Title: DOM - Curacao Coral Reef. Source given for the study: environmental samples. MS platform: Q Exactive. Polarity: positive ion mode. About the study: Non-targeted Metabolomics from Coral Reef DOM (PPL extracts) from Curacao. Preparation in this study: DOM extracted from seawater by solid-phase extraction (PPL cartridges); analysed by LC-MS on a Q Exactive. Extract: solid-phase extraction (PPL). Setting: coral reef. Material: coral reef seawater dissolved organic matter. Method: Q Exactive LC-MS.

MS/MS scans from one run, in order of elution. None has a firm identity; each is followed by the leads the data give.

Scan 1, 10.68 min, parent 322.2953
{"ms2": [[85.1012,19,"C6H13+"],[89.0597,100],[107.0702,6,"C4H11O3+"],[133.0857,26],[151.0964,69,"C6H15O4+"],[305.2684,19,"C17H37O4+ (loss of NH3)"]]}
-> Tentatively 2-[2-(2-undecoxyethoxy)ethoxy]ethanol, CCCCCCCCCCCOCCOCCOCCO or a related isomer (C17H36O4, [M+NH4]+). Class: Organooxygen compounds. (p = 0.69).
Candidates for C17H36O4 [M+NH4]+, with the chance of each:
  2-[2-(2-undecoxyethoxy)ethoxy]ethanol, CCCCCCCCCCCOCCOCCOCCO (0.69)
  2-[2-[2-(9-methyldecoxy)ethoxy]ethoxy]ethanol, CC(C)CCCCCCCCOCCOCCOCCO (0.07)
  none of these (0.24)

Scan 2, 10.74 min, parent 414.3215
{"ms2": [[85.1012,22,"C6H13+"],[89.0597,54],[91.0541,3],[93.0698,10,"C7H9+"],[95.0490,3],[95.0854,3],[121.0647,71,"C8H9O+"],[133.0858,27],[147.0803,7,"C10H11O+"],[163.1117,3],[165.0909,48,"C10H13O2+"],[177.1121,7],[183.1015,5,"C10H15O3+"],[209.1171,14,"C12H17O3+"],[247.2054,10],[271.1538,100,"C14H23O5+"],[291.2317,7],[397.2943,9,"C23H41O5+ (loss of NH3)"]]}
-> Ion C23H44NO5+, likely [M+NH4]+ of C23H40O5; structure open. (p = 1.00).
Candidates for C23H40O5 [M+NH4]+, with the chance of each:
  CCCCCCC(C)(C)c1ccc(OCCOCCOCCOCCO)cc1 (0.30)
  none of these (0.70)

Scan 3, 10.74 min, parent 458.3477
{"ms2": [[81.0699,10,"C6H9+"],[85.0648,6,"C5H9O+"],[85.1012,28,"C6H13+"],[89.0597,100],[91.0542,7,"C7H7+"],[93.0699,19,"C7H9+"],[95.0492,5,"C6H7O+"],[95.0855,12,"C7H11+"],[97.0648,5,"C6H9O+"],[105.0697,6,"C8H9+"],[107.0854,10,"C8H11+"],[109.0647,5,"C7H9O+"],[109.1011,9,"C8H13+"],[119.0851,8,"C9H11+"],[121.0647,79,"C8H9O+"],[121.1009,8,"C9H13+"],[133.0858,75],[133.1006,11,"C10H13+"],[135.0802,9,"C9H11O+"],[135.1163,7,"C10H15+"],[147.0806,14,"C10H11O+"],[147.1167,5,"C11H15+"],[149.0962,11,"C10H13O+"],[151.1114,8,"C10H15O+"],[159.1168,6,"C12H15+"],[163.1118,8,"C11H15O+"],[165.0909,53,"C10H13O2+"],[171.1378,16,"C10H19O2+"],[177.1118,13],[209.1169,30,"C12H17O3+"],[227.1277,9,"C12H19O4+"],[235.1693,12,"C15H23O2+"],[247.2056,17,"C17H27O+"],[291.2320,29],[315.1801,97,"C16H27O6+"],[441.3206,30,"C25H45O6+ (loss of NH3)"]]}
-> Tentatively CCCCCCCCCc1ccc(OCCOCCOCCOCCOCCO)cc1 or a related isomer (C25H44O6, [M+NH4]+). Class: Benzene and substituted derivatives. (p = 0.51).
Candidates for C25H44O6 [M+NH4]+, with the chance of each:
  CCCCCCC(C)(C)c1ccc(OCCOCCOCCOCCOCCO)cc1 (0.28)
  CCCCCCCCCc1ccc(OCCOCCOCCOCCOCCO)cc1 (0.14)
  none of these (0.58)

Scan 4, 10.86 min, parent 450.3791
{"ms2": [[95.0855,3],[145.1223,100,"C8H17O2+"],[159.1169,7,"C12H15+"],[195.0930,4],[199.1482,3],[235.1247,11],[253.1353,4],[271.1459,9],[447.3451,4]]}
-> Ion formula probably C24H52NO6+. This ion alone may not settle the call. (p = 0.73)

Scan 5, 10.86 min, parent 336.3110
{"ms2": [[89.0597,78],[107.0702,5,"C4H11O3+"],[133.0858,13],[151.0963,100,"C6H15O4+"]]}
-> Likely Triethylene Glycol Monododecyl Ether, CCCCCCCCCCCCOCCOCCOCCO or a close isomer (C18H38O4, [M+NH4]+). Class: Organooxygen compounds. (p = 0.71).
Candidates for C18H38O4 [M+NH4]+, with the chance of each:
  Triethylene Glycol Monododecyl Ether, CCCCCCCCCCCCOCCOCCOCCO (0.71)
  2-[2-[2-(10-methylundecoxy)ethoxy]ethoxy]ethanol, CC(C)CCCCCCCCCOCCOCCOCCO (0.06)
  2-[2-[2-(3-methylundecoxy)ethoxy]ethoxy]ethanol, CCCCCCCCC(C)CCOCCOCCOCCO (0.05)
  2-[2-[2-(9-methylundecoxy)ethoxy]ethoxy]ethanol, CCC(C)CCCCCCCCOCCOCCOCCO (0.04)
  2-[2-[2-(5-methylundecoxy)ethoxy]ethoxy]ethanol, CCCCCCC(C)CCCCOCCOCCOCCO (0.03)
  none of these (0.11)

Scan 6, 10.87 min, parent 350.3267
{"ms2": [[85.1012,63,"C6H13+"],[89.0597,72],[99.1167,5,"C7H15+"],[107.0702,6,"C4H11O3+"],[113.1323,4],[133.0858,25],[151.0964,100,"C6H15O4+"],[309.2245,8],[333.3000,28,"C19H41O4+ (loss of NH3)"]]}
-> Tentatively 2-[2-(2-tridecoxyethoxy)ethoxy]ethanol, CCCCCCCCCCCCCOCCOCCOCCO or a related isomer (C19H40O4, [M+NH4]+). Class: Organooxygen compounds. (p = 0.57).
Candidates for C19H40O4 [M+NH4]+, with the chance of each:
  2-[2-(2-tridecoxyethoxy)ethoxy]ethanol, CCCCCCCCCCCCCOCCOCCOCCO (0.57)
  none of these (0.43)

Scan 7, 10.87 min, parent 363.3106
{"ms2": [[81.0700,6,"C6H9+"],[83.0858,9,"C6H11+"],[85.1012,53,"C6H13+"],[89.0597,100],[93.0700,5,"C7H9+"],[95.0853,9,"C7H11+"],[97.1011,8,"C7H13+"],[99.0918,3],[99.1167,5,"C7H15+"],[103.0754,3],[105.0697,4],[107.0701,10,"C4H11O3+"],[107.0854,8,"C8H11+"],[109.1010,8,"C8H13+"],[117.0906,12,"C6H13O2+"],[119.0854,4,"C9H11+"],[121.1012,8,"C9H13+"],[123.0802,4],[123.1168,4],[133.0858,42],[135.1164,5,"C10H15+"],[137.0960,3],[147.1165,3],[151.0963,12,"C6H15O4+"],[177.1116,8],[195.1226,43,"C8H19O5+"],[309.2984,7],[322.2281,14]]}
-> Tentatively 3,6,9,12-Tetraoxatetracosan-1-ol, CCCCCCCCCCCCOCCOCCOCCOCCO or a related isomer (C20H42O5, [M+H]+). Class: Organooxygen compounds. (p = 0.57).
Candidates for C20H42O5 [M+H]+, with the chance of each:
  3,6,9,12-Tetraoxatetracosan-1-ol, CCCCCCCCCCCCOCCOCCOCCOCCO (0.30)
  2-[2-[2-[2-(3-methylundecoxy)ethoxy]ethoxy]ethoxy]ethanol, CCCCCCCCC(C)CCOCCOCCOCCOCCO (0.03)
  none of these (0.67)

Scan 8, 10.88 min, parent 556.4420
{"ms2": [[85.1013,16,"C6H13+"],[87.0441,5,"C4H7O2+"],[89.0597,100,"C4H9O2+"],[95.0857,4],[97.1011,5,"C7H13+"],[107.0852,3],[111.1168,4,"C8H15+"],[117.0909,7,"C6H13O2+"],[131.0703,3],[133.0858,55,"C6H13O3+"],[135.1167,4],[177.1121,18,"C8H17O4+"],[257.2478,7,"C16H33O2+"],[301.2728,4,"C18H37O3+"],[371.2271,5,"C16H35O9+"],[539.4147,7,"C28H59O9+ (loss of NH3)"]]}
-> Tentatively Octaethylene glycol monododecyl ether, CCCCCCCCCCCCOCCOCCOCCOCCOCCOCCOCCOCCO or a related isomer (C28H58O9, [M+NH4]+). Class: Organooxygen compounds. (p = 0.57).
Candidates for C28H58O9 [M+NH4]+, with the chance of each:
  Octaethylene glycol monododecyl ether, CCCCCCCCCCCCOCCOCCOCCOCCOCCOCCOCCOCCO (0.57)
  none of these (0.43)

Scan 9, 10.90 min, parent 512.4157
{"ms2": [[83.0856,3],[85.1012,16,"C6H13+"],[87.0442,3],[89.0597,100,"C4H9O2+"],[97.1012,5,"C7H13+"],[111.1169,4],[117.0910,5,"C6H13O2+"],[133.0858,57,"C6H13O3+"],[177.1121,18,"C8H17O4+"],[257.2475,8,"C16H33O2+"],[301.2736,5],[327.2011,8,"C14H31O8+"],[495.3891,14,"C26H55O8+ (loss of NH3)"]]}
-> Tentatively Dodecylheptaglycol, CCCCCCCCCCCCOCCOCCOCCOCCOCCOCCOCCO or a related isomer (C26H54O8, [M+NH4]+). Class: Organooxygen compounds. (p = 0.56).
Candidates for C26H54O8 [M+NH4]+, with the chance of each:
  Dodecylheptaglycol, CCCCCCCCCCCCOCCOCCOCCOCCOCCOCCOCCO (0.56)
  none of these (0.44)

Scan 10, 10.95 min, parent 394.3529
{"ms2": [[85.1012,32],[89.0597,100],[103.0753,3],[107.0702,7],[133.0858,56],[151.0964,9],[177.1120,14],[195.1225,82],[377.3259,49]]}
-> Precursor loses NH3 to 377.3259. Fragments with one fitting formula: 151.0964 C6H15O4+, 133.0858 C6H13O3+, 107.0702 C4H11O3+, 89.0597 C4H9O2+, 85.1012 C6H13+. Commonly read as 133.0858 (polyethylene glycol unit), 89.0597 (polyethylene glycol unit), though other structures fit.

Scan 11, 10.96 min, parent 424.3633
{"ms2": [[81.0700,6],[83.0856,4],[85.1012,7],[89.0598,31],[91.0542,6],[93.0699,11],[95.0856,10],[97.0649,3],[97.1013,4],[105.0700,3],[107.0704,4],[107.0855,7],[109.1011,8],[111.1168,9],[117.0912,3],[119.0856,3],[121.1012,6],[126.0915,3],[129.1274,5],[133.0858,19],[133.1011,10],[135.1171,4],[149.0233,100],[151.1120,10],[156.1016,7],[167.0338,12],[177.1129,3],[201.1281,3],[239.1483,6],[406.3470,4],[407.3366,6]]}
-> Composition C22H50NO6+; not identified further.

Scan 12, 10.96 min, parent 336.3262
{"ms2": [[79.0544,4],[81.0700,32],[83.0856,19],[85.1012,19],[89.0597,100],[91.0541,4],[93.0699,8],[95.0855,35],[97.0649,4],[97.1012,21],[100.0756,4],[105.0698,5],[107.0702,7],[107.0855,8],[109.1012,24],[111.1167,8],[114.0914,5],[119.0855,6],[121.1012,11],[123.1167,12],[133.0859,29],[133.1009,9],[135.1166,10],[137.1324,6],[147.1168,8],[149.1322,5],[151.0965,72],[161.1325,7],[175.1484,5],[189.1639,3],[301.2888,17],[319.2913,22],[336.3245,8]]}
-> Ion formula probably C22H42NO+.

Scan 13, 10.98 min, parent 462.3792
{"ms2": [[79.0543,5,"C6H7+"],[81.0701,12,"C6H9+"],[83.0857,21,"C6H11+"],[89.0597,37],[91.0541,6,"C7H7+"],[93.0699,34,"C7H9+"],[95.0855,62,"C7H11+"],[97.0649,15,"C6H9O+"],[97.1011,7,"C7H13+"],[101.0961,12,"C6H13O+"],[103.0753,22,"C5H11O2+"],[105.0698,7,"C8H9+"],[107.0702,6,"C4H11O3+"],[107.0855,37,"C8H11+"],[109.1011,43,"C8H13+"],[119.0854,11,"C9H11+"],[121.1012,27,"C9H13+"],[123.1167,11,"C9H15+"],[125.0959,11,"C8H13O+"],[133.0859,12],[133.1010,18,"C10H13+"],[135.1167,100,"C10H15+"],[137.1324,5,"C10H17+"],[145.1221,11,"C8H17O2+"],[149.1326,12,"C11H17+"],[151.0966,17,"C6H15O4+"],[151.1116,16,"C10H15O+"],[151.1486,5,"C11H19+"],[153.1274,33,"C10H17O+"],[163.1331,15,"C8H19O3+"],[191.1793,36,"C14H23+"],[195.1169,14,"C15H15+"],[207.1590,68,"C10H23O4+"],[209.1904,8,"C14H25O+"],[299.2578,13,"C18H35O3+"],[427.3053,10]]}
-> Ion formula probably C25H52NO6+. (p = 0.57)

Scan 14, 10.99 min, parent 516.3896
{"ms2": [[81.0700,61,"C6H9+"],[89.0597,25],[91.0543,25,"C7H7+"],[93.0699,53,"C7H9+"],[95.0855,81,"C7H11+"],[97.0647,24,"C6H9O+"],[97.1013,22,"C7H13+"],[105.0698,27,"C8H9+"],[107.0854,50,"C8H11+"],[109.1011,37,"C8H13+"],[113.0960,46,"C7H13O+"],[119.0855,29,"C9H11+"],[121.1011,54,"C9H13+"],[123.1163,24,"C9H15+"],[125.0960,64,"C8H13O+"],[131.0856,21,"C10H11+"],[133.1012,37,"C10H13+"],[135.1167,59,"C10H15+"],[139.1117,37,"C9H15O+"],[147.1168,36,"C11H15+"],[149.0964,23,"C10H13O+"],[149.1324,21,"C11H17+"],[151.1117,25,"C10H15O+"],[157.1219,22,"C9H17O2+"],[165.1275,42,"C11H17O+"],[167.1065,23,"C10H15O2+"],[185.1172,55,"C10H17O3+"],[191.1794,21,"C14H23+"],[193.1224,26,"C12H17O2+"],[197.1535,33,"C12H21O2+"],[217.1428,33,"C11H21O4+"],[277.2163,85,"C18H29O2+"],[291.2304,23],[295.2269,36,"C18H31O3+"],[309.2422,100,"C19H33O3+"],[327.2530,44,"C19H35O4+"]]}
-> Ion formula probably C28H54NO7+. This spectrum alone may not be enough to confirm it. (p = 0.63)

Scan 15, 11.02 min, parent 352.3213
{"ms2": [[79.0543,8,"C6H7+"],[81.0700,100,"C6H9+"],[83.0856,18,"C6H11+"],[91.0542,4],[93.0698,9,"C7H9+"],[95.0855,98,"C7H11+"],[97.1011,16,"C7H13+"],[105.0698,4,"C8H9+"],[107.0854,10,"C8H11+"],[109.1011,57,"C8H13+"],[111.1168,5,"C8H15+"],[119.0854,6,"C9H11+"],[121.1010,14,"C9H13+"],[123.1166,37,"C9H15+"],[133.1011,8,"C10H13+"],[135.1166,11,"C10H15+"],[137.1323,19,"C10H17+"],[141.1271,13,"C9H17O+"],[145.1011,4,"C11H13+"],[147.1166,5,"C11H15+"],[149.1323,7,"C11H17+"],[151.1480,7,"C11H19+"],[153.1272,4,"C10H17O+"],[159.1169,4,"C12H15+"],[161.1324,12,"C12H17+"],[173.1322,5,"C13H17+"],[177.1636,5,"C13H21+"],[179.1428,7,"C12H19O+"],[187.1480,5,"C14H19+"],[195.1740,8,"C13H23O+"],[251.2004,5,"C16H27O2+"],[299.2729,7,"C22H35+ (loss of 2 H2O + NH3)"],[311.2398,8],[317.2837,15,"C22H37O+ (loss of H2O + NH3)"],[335.2941,96,"C22H39O2+ (loss of NH3)"],[352.3212,14,"C22H42NO2+ (precursor)"]]}
-> Tentatively the lipid FA 22:3 (C22H38O2, [M+NH4]+). (p = 0.55)

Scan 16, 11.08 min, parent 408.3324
{"ms2": [[81.0700,6,"C6H9+"],[83.0856,6,"C6H11+"],[85.0284,7,"C4H5O2+"],[85.0648,5,"C5H9O+"],[85.1013,34,"C6H13+"],[87.0441,7,"C4H7O2+"],[89.0597,90],[93.0699,4],[95.0855,11,"C7H11+"],[97.0650,3],[97.1010,5,"C7H13+"],[103.0752,14,"C5H11O2+"],[107.0704,8,"C4H11O3+"],[107.0856,5,"C8H11+"],[109.1011,7,"C8H13+"],[111.1168,5,"C8H15+"],[115.1117,4],[117.0545,7,"C5H9O3+"],[121.1009,5,"C9H13+"],[123.1168,3],[129.0550,3],[133.0858,49],[143.0850,3],[145.1228,5,"C8H17O2+"],[147.1016,8,"C7H15O3+"],[151.0963,9,"C6H15O4+"],[154.1217,4],[163.0962,4,"C7H15O4+"],[168.1384,4],[177.1125,9],[185.1325,39,"C14H17+"],[185.1527,4],[195.1226,100,"C8H19O5+"],[210.1851,3],[377.3251,5],[391.3421,41]]}
-> Ion C21H46NO6+, likely [M+NH4]+ of C21H42O6; structure open. (p = 0.70)
